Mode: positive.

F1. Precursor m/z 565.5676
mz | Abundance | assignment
282.281 | 1.000 | C18H36NO+
310.310 | 0.892 | C20H40NO+
311.313 | 0.347 | 
327.338 | 0.253 | C20H43N2O+
283.282 | 0.237 | 
299.305 | 0.195 | C18H39N2O+
309.325 | 0.152 | C20H41N2+
281.294 | 0.138 | C18H37N2+
565.571 | 0.118 | precursor
328.346 | 0.093 | 
158.964 | 0.087 | 
563.377 | 0.076 | 
90.975 | 0.071 | 
284.288 | 0.060 | 
226.955 | 0.059 | 
312.316 | 0.046 | 
300.312 | 0.033 | 
Call: Tentatively N-[2-(hexadecanoylamino)ethyl]octadecanamide, CCCCCCCCCCCCCCCCCC(=O)NCCNC(=O)CCCCCCCCCCCCCCC or a related isomer (C36H72N2O2, [M+H]+). Eluted at 786 s.
Candidates for C36H72N2O2 [M+H]+, with the chance of each: N-[2-(hexadecanoylamino)ethyl]octadecanamide, CCCCCCCCCCCCCCCCCC(=O)NCCNC(=O)CCCCCCCCCCCCCCC (0.55) | other (0.45)

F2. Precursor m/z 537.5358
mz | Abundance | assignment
282.279 | 1.000 | C18H36NO+
299.306 | 0.211 | C18H39N2O+
283.282 | 0.188 | 
281.295 | 0.126 | C18H37N2+
300.308 | 0.043 | 
537.536 | 0.033 | precursor
254.244 | 0.022 | 
284.288 | 0.015 | 
310.311 | 0.012 | 
Call: Tentatively N-[2-(hexadecanoylamino)ethyl]hexadecanamide, CCCCCCCCCCCCCCCC(=O)NCCNC(=O)CCCCCCCCCCCCCCC or a related isomer (C34H68N2O2, [M+H]+). Eluted at 719 s.
Candidates for C34H68N2O2 [M+H]+, with the chance of each: N-[2-(hexadecanoylamino)ethyl]hexadecanamide, CCCCCCCCCCCCCCCC(=O)NCCNC(=O)CCCCCCCCCCCCCCC (0.68) | other (0.32)

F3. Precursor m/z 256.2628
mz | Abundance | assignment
256.262 | 1.000 | precursor
88.076 | 0.108 | C4H10NO+
102.089 | 0.066 | 
116.107 | 0.065 | C6H14NO+
186.187 | 0.028 | 
Call: Tentatively amylamine-C11:0, CCCCCCCCCCC(=O)NCCCCC or a related isomer (C16H33NO, [M+H]+). Eluted at 499 s.
Candidates for C16H33NO [M+H]+, with the chance of each: amylamine-C11:0, CCCCCCCCCCC(=O)NCCCCC (0.24) | Palmitamide, CCCCCCCCCCCCCCCC(N)=O (0.11) | N-tetradecylacetamide, CCCCCCCCCCCCCCNC(C)=O (0.06) | N-dodecylbutanamide, CCCCCCCCCCCCNC(=O)CCC (0.03) | other (0.56)

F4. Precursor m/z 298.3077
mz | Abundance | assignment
298.311 | 1.000 | precursor
256.263 | 0.493 | C16H34NO+ (C3H6 lost)
257.267 | 0.117 | 
102.092 | 0.045 | C5H12NO+
Call: Ion C19H40NO+, likely [M+H]+ of C19H39NO; structure open. Eluted at 555 s.
Candidates for C19H39NO [M+H]+, with the chance of each: Hexadecanoic acid propylamide, CCCCCCCCCCCCCCCC(=O)NCCC (0.15) | Palmitoylisopropylamide, CCCCCCCCCCCCCCCC(=O)NC(C)C (0.09) | other (0.76)

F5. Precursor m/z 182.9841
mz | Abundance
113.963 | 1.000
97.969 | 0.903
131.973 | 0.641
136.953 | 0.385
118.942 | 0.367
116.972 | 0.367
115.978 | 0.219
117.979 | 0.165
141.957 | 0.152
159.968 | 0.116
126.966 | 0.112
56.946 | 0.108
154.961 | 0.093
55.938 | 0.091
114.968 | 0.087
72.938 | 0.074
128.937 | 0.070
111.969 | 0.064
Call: Reads as inorganic or metal-containing ion. Eluted at 800 s.

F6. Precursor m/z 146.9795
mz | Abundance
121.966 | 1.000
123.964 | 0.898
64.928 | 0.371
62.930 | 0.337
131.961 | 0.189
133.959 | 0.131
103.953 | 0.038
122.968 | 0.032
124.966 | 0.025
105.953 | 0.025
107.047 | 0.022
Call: Reads as inorganic or metal-containing ion. Eluted at 788 s.

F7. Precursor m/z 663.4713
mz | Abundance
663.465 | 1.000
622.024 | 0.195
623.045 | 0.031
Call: Ion formula probably C33H68NaO11+. Another ion of the same compound would help confirm this. Eluted at 484 s.

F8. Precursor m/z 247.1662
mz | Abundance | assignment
124.086 | 1.000 | C6H10N3+
148.087 | 0.213 | C8H10N3+ (C4H9N3 lost)
165.113 | 0.104 | C8H13N4+ (C4H6N2 lost)
107.060 | 0.081 | C6H7N2+
125.089 | 0.047 | 
83.060 | 0.037 | 
189.113 | 0.025 | 
149.088 | 0.016 | 
Call: Ion formula probably C12H19N6+. Eluted at 791 s.

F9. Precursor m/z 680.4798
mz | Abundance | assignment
551.328 | 1.000 | C34H48O4P+
495.269 | 0.969 | C30H40O4P+
607.391 | 0.863 | C38H56O4P+ (C4H11N lost)
663.455 | 0.638 | C42H64O4P+ (NH3 lost)
552.336 | 0.486 | 
608.390 | 0.413 | C37H55NO4P+ (C5H12 lost)
496.269 | 0.387 | 
664.460 | 0.251 | 
609.398 | 0.135 | 
553.337 | 0.107 | 
439.193 | 0.100 | 
678.415 | 0.074 | 
665.447 | 0.069 | 
Call: Ion formula probably C42H67NO4P+. Eluted at 710 s.

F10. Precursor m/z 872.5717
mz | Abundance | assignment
872.578 | 1.000 | precursor
184.073 | 0.203 | C5H15NO4P+
533.328 | 0.059 | 
649.416 | 0.046 | 
87.045 | 0.044 | C4H7O2+
591.371 | 0.044 | C37H51O6+
475.289 | 0.037 | 
Call: Ion formula probably C50H83NO9P+. Another ion of the same compound would help confirm this. Eluted at 657 s.

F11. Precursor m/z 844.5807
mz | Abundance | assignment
844.581 | 1.000 | precursor
389.251 | 0.072 | 
184.074 | 0.060 | 
186.123 | 0.044 | C11H17NNa+
447.290 | 0.040 | 
117.091 | 0.036 | C6H13O2+
233.171 | 0.032 | 
190.902 | 0.029 | 
157.102 | 0.027 | C12H13+
Call: Ion formula probably C47H84NNaO8P+. Another ion of the same compound would help confirm this. Eluted at 631 s.

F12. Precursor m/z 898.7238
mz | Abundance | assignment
184.073 | 1.000 | C5H15NO4P+
898.723 | 0.159 | precursor
185.075 | 0.051 | 
Call: Probably PC 44:2, C52H100NO8P, as [M+H]+. Eluted at 579 s.

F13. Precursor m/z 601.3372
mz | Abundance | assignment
341.304 | 1.000 | C21H41O3+
342.305 | 0.237 | 
155.010 | 0.129 | C3H8O5P+
261.037 | 0.053 | 
343.307 | 0.035 | 
335.077 | 0.032 | 
267.265 | 0.030 | 
268.271 | 0.025 | 
98.981 | 0.024 | 
173.018 | 0.024 | 
317.060 | 0.021 | 
Call: Probably LPI 18:0, C27H53O12P, as [M+H]+. Eluted at 444 s.

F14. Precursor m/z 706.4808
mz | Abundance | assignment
706.483 | 1.000 | precursor
389.253 | 0.057 | 
690.451 | 0.047 | C39H65NO7P+ (CH4 lost)
158.967 | 0.046 | CH4O7P+
496.328 | 0.046 | 
481.294 | 0.043 | 
621.421 | 0.042 | C36H62O6P+ (C4H7NO lost)
Call: Ion formula probably C40H69NO7P+. A better scan would help confirm this. Eluted at 739 s.

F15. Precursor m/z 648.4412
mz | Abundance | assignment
648.440 | 1.000 | precursor
409.263 | 0.041 | 
475.282 | 0.034 | 
467.308 | 0.032 | 
447.287 | 0.025 | 
351.220 | 0.024 | 
516.349 | 0.021 | 
525.355 | 0.021 | C37H49S+
158.964 | 0.020 | 
645.497 | 0.020 | 
380.249 | 0.020 | 
Call: Ion formula probably C39H63NNaO3S+. A better scan would help confirm this. Eluted at 688 s.

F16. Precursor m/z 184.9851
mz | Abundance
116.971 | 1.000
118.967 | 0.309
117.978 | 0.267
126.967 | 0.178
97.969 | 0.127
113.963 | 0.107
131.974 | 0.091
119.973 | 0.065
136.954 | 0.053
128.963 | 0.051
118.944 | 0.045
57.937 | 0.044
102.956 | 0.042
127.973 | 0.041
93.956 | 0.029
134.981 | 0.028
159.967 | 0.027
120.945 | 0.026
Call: Reads as inorganic or metal-containing ion. Eluted at 795 s.

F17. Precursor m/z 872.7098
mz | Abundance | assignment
184.073 | 1.000 | C5H15NO4P+
872.711 | 0.177 | precursor
185.073 | 0.057 | 
125.000 | 0.018 | 
Call: Probably PC 42:1, C50H98NO8P, as [M+H]+. Eluted at 578 s.

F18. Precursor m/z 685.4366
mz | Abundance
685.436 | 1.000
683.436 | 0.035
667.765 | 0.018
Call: Ion formula C42H63NaO4P+; adduct and structure open. Another ion of the same compound would help confirm this. Eluted at 706 s.

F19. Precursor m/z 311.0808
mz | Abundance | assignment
156.076 | 1.000 | C6H10N3O2+ from *Nc1cc(OC)nc(OC)n1
156.011 | 0.376 | C6H6NO2S+ from *S(=O)(=O)c1ccc(N)cc1
108.044 | 0.365 | C6H6NO+
92.050 | 0.179 | C6H6N+ from *c1ccc(N)cc1
311.080 | 0.174 | precursor
245.103 | 0.106 | C12H13N4O2+ (H2O2S lost)
154.060 | 0.106 | C6H8N3O2+ from *Nc1cc(OC)nc(OC)n1
155.069 | 0.076 | 
173.057 | 0.071 | 
218.022 | 0.071 | C6H8N3O4S+ from *S(=O)(=O)Nc1cc(OC)nc(OC)n1
157.079 | 0.065 | 
230.080 | 0.039 | 
127.050 | 0.035 | 
141.053 | 0.035 | 
110.059 | 0.029 | 
125.058 | 0.025 | 
157.013 | 0.021 | 
109.047 | 0.019 | 
Call: Likely Sulfadimethoxine, COc1cc(NS(=O)(=O)c2ccc(N)cc2)nc(OC)n1 (C12H14N4O4S, [M+H]+). Eluted at 262 s.
Candidates for C12H14N4O4S [M+H]+, with the chance of each: Sulfadimethoxine, COc1cc(NS(=O)(=O)c2ccc(N)cc2)nc(OC)n1 (0.79) | sulphamoprine, COc1cc(OC)nc(NS(=O)(=O)c2ccc(N)cc2)n1 (0.09) | Sulfadoxine, COc1ncnc(NS(=O)(=O)c2ccc(N)cc2)c1OC (0.05) | other (0.07)

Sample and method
Source given for the study: food metagenome
Acquired on: maXis
Run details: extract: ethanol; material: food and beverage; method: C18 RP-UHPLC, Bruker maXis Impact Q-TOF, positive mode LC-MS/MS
Title: Global Foodomics dataset 3500
